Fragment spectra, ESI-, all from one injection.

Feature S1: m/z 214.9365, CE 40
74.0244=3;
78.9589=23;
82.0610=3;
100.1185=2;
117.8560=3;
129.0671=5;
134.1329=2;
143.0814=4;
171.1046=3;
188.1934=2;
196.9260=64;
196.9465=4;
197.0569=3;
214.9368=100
Likely inorganic or metal-containing ion. Estimated probability 0.80. Observed at 12.0 min.

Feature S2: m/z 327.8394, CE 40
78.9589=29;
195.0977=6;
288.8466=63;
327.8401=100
Likely inorganic or metal-containing ion. This scan alone may not settle the call. Estimated probability 0.78. Observed at 12.0 min.

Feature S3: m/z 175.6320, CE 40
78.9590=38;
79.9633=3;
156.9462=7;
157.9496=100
Likely inorganic or metal-containing ion. Estimated probability 0.80. The spectrum may be mixed. Observed at 12.0 min.

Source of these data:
Acquired on: Thermo Q Exactive HF-X Orbitrap
Study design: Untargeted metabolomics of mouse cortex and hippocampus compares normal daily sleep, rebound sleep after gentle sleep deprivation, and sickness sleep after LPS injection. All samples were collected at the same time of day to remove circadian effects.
Preparation in this study: Tissue (10 mg) extracted in 80% methanol with heavy-labelled internal standards; HILIC ZIC-pHILIC pH 9; Q Exactive HF-X, positive/negative polarity switching, full MS; pooled QC injected regularly.
Method: data-dependent MS/MS, negative mode
Run type: pooled QC
Run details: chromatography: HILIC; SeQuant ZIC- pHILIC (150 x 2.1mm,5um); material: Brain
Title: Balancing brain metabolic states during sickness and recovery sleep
